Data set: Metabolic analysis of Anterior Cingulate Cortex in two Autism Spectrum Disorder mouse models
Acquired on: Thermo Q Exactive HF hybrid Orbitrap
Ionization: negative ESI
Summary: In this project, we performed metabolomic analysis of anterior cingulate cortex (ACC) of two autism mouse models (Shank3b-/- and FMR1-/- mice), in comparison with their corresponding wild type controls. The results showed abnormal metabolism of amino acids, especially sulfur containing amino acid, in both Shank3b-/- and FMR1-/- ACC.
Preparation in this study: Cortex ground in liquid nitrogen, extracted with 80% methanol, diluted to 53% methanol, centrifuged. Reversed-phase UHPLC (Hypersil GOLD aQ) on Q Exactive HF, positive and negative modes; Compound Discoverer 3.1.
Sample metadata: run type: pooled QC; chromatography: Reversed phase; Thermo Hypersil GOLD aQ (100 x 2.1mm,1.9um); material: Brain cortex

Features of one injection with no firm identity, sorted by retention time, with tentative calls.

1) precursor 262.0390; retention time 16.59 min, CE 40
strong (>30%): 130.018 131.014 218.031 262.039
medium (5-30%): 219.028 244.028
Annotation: Likely metal adduct ion.

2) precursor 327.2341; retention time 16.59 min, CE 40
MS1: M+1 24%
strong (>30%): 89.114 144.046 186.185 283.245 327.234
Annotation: Best ion formula, uncertain: C22H31O2-.

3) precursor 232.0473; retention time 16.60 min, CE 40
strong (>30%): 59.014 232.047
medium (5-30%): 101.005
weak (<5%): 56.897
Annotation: Best ion formula, uncertain: C8H10NO7-. This scan alone may not settle the call.
Candidates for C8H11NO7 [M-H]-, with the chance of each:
2,3-diacetyloxy-4-amino-4-oxobutanoic acid, CC(=O)OC(C(N)=O)C(OC(C)=O)C(=O)O (0.14)
CC(=O)OC1COC2C(O[N+](=O)[O-])COC12 (0.03)
something else (0.83)
Annotated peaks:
59.014 C2H3O2-
232.047 C8H10NO7- precursor

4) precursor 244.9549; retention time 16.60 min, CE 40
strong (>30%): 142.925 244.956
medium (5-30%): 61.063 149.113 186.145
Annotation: Likely inorganic or metal-containing ion. This scan alone may not settle the call.

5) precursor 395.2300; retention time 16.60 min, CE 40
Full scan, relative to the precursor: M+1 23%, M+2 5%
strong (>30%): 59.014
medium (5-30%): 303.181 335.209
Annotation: Mass differences fit C2H4O2 to 335.209. Formula candidates: C18H35O9-, score 0.82. Assuming C18H35O9-: assigned ions: 335.209 C16H31O7-, 303.181 C15H27O6-, 59.014 C2H3O2-. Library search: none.

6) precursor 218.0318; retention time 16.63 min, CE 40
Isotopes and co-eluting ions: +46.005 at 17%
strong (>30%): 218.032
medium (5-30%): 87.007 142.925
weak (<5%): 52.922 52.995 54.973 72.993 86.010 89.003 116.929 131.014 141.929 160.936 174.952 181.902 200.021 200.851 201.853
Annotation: Likely inorganic or metal-containing ion. This scan alone may not settle the call.

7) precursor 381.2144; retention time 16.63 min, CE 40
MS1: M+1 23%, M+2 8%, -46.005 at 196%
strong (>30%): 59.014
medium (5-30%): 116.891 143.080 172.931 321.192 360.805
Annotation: Mass differences fit C2H4O2 to 321.192. Formula candidates: C17H33O9-, score 0.61. Assuming C17H33O9-: assigned ions: 321.192 C15H29O7-, 59.014 C2H3O2-. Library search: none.

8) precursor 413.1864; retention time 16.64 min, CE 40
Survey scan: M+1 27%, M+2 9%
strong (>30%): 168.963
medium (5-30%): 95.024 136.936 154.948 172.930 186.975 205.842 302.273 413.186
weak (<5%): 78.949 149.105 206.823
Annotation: Formula candidates: C21H34ClN2S2-, score 0.22. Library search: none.

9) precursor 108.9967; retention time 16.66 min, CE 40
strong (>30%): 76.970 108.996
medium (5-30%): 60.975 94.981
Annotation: Likely formula C2H6O3S ([M-H]-, ion C2H5O3S-). This scan alone may not settle the call.
Candidates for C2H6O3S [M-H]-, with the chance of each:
C=S(=O)(O)OC (0.18)
Methyl methanesulfonate, COS(C)(=O)=O (0.04)
something else (0.78)
Annotated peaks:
60.975 CHOS-
76.970 CHO2S-
94.981 CH3O3S-
108.996 C2H5O3S- precursor

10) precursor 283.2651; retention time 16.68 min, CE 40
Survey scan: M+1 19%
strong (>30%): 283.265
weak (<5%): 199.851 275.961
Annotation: Best ion formula, uncertain: C18H35O2-. This scan alone may not settle the call.

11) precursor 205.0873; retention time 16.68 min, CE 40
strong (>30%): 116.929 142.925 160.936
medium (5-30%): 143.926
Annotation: Likely inorganic or metal-containing ion. The spectrum may be mixed.

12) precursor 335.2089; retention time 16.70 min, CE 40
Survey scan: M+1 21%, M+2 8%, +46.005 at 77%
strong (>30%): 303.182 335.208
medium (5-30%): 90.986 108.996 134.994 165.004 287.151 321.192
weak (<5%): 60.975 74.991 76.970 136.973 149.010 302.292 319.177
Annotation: Mass differences fit CH4O to 303.182. Formula candidates: C16H31O7-, score 0.43. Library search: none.

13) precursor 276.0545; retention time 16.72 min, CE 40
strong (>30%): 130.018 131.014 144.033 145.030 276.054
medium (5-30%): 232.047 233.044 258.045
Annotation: Mass differences fit H2O to 258.045. Formula candidates: C13H11ClN3O2-, score 0.53. If right, neutral C13H12ClN3O2, [M-H]-. Assuming C13H11ClN3O2-: fragments: 258.045 C13H9ClN3O-, 145.030 C9H5O2-, 144.033 C5H7ClN3-, 130.018 C4H5ClN3-. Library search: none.

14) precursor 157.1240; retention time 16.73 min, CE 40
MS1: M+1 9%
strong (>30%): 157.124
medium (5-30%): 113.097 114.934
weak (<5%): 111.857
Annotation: Best ion formula, uncertain: C9H17O2-.

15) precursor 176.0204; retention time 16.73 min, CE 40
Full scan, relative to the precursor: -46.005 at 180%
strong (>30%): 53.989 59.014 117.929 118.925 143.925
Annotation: Likely inorganic or metal-containing ion.

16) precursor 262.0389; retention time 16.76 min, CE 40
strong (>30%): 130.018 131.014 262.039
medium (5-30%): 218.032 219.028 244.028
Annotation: Likely metal adduct ion.

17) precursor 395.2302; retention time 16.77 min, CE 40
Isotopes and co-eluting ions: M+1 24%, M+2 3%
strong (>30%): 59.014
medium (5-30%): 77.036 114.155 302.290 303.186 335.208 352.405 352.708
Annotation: Formula candidates: C18H35O9-, score 0.62. Assuming C18H35O9-: fragments: 335.208 C16H31O7-, 59.014 C2H3O2-. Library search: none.

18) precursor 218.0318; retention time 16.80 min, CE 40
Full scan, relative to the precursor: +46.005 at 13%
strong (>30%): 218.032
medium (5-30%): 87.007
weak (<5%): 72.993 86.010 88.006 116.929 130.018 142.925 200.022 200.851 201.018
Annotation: Mass differences fit H2O to 200.022. No confident formula. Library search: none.

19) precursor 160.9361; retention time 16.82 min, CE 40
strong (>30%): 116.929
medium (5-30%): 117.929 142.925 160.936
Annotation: Likely inorganic or metal-containing ion.

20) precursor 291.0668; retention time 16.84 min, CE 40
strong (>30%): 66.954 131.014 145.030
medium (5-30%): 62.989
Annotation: Best ion formula, uncertain: C18H11O4-. The spectrum may be mixed.
Annotated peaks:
145.030 C9H5O2-

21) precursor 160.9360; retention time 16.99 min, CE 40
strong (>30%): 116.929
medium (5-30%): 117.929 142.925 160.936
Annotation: Likely inorganic or metal-containing ion.
